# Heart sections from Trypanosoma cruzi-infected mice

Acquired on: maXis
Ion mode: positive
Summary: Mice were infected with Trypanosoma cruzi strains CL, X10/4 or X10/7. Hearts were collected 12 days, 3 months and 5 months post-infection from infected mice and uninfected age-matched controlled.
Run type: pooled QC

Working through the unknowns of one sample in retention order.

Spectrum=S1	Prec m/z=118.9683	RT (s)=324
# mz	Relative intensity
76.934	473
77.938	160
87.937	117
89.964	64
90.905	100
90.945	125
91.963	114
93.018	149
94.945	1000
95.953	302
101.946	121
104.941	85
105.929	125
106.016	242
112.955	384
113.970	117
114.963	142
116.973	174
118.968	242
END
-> Reads as inorganic or metal-containing ion. (p = 0.80)

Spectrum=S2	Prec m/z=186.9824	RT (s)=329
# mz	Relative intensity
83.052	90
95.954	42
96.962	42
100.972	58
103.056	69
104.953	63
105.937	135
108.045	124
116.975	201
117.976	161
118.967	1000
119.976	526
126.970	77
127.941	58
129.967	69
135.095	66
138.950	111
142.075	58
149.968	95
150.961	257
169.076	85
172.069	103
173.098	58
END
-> Mass differences fit 2 H2O to 150.961. No formula scored well. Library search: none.

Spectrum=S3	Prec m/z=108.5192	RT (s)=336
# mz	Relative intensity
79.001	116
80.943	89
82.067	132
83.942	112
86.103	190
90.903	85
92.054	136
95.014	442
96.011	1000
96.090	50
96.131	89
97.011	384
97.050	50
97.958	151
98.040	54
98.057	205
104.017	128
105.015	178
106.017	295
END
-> No formula scored well. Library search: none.

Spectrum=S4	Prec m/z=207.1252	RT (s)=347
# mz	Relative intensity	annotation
79.034	125
83.061	1000	C4H7N2+
84.046	91	C4H6NO+
85.039	143	C3H5N2O+
93.070	43	C7H9+
99.044	125
107.050	82	C7H7O+
108.059	70
111.971	94
122.060	97	C7H8NO+ (loss of C3H7N3)
124.088	389	C6H10N3+ (loss of C4H5NO)
125.028	103
125.072	170	C6H9N2O+ (loss of C4H6N2)
126.166	55
131.033	103
134.097	109	C9H12N+ (loss of CH3N3O)
135.109	103
147.093	85	C9H11N2+ (loss of CH4N2O)
148.089	581	C8H10N3+ (loss of C2H5NO)
149.072	307	C8H9N2O+ (loss of C2H6N2)
150.062	198
150.099	109
162.110	146
163.107	112
165.084	100
165.116	426	C8H13N4+ (loss of C2H2O)
165.931	94
166.100	79	C8H12N3O+ (loss of C2H3N)
166.115	79
175.014	52
188.925	100
END
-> Ion C10H15N4O+, likely [M+H]+ of C10H14N4O; structure open. (p = 0.77)
